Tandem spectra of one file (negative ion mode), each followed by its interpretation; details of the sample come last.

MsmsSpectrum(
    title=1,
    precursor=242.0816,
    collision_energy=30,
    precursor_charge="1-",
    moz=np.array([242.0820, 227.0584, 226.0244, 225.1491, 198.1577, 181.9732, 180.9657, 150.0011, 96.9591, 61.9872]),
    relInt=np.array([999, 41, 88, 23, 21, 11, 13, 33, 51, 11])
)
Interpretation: The ion is C14H12NO3-. A better scan would help confirm this. RT 30 s.

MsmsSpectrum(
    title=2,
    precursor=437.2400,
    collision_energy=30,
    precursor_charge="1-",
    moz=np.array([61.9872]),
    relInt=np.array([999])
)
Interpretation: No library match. Ranked ion formulas (unconfirmed): C21H33N4O6- (73% of fragment height). RT 31 s.

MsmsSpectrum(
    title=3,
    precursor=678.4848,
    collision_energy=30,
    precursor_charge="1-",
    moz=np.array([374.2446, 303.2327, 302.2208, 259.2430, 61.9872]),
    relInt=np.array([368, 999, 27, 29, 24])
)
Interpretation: Ion formula probably C39H69NO6P-. Another ion of the same compound would help confirm this. Confidence 0.58. RT 31 s.
Peaks:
303.2327 = C20H31O2-
374.2446 = C19H37NO4P-

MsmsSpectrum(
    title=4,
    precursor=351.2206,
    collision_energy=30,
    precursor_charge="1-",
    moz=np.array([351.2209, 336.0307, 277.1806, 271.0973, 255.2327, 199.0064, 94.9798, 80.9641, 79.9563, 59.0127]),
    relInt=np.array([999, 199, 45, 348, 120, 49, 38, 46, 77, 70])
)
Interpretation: Ion formula probably C17H35O5S-. Another ion of the same compound would help confirm this. The spectrum may be mixed. RT 31 s.

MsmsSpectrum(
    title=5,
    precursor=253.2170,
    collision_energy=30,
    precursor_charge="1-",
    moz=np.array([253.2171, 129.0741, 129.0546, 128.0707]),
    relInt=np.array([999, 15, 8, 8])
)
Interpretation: The ion is C16H29O2-. RT 32 s.

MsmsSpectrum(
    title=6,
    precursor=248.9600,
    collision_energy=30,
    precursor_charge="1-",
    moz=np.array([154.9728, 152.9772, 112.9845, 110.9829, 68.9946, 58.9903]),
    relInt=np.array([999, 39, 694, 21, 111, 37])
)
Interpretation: Reads as inorganic or metal-containing ion. Confidence 0.80. RT 32 s.

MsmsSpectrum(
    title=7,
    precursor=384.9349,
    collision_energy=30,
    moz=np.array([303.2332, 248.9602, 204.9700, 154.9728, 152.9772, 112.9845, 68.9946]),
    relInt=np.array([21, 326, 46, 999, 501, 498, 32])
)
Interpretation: Reads as inorganic or metal-containing ion. Confidence 0.80. RT 33 s.

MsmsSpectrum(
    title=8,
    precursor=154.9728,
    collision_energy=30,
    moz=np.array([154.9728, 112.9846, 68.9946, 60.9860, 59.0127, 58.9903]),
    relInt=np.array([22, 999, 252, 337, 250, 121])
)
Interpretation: Likely salt cluster ion: C2H5O4NaK-. Confidence 0.97. RT 34 s.

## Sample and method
Organism or sample type: Mus musculus
Mass spectrometer: Thermo Q Exactive HF-X Orbitrap
Study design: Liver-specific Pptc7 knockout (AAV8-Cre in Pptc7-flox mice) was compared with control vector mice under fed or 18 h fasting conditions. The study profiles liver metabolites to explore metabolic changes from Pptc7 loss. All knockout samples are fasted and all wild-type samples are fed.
Sample: method: HILIC negative mode; material: Liver; treatment: fed (control); genotype: wild type; extract: acetonitrile/methanol/water 4/4/2
Project: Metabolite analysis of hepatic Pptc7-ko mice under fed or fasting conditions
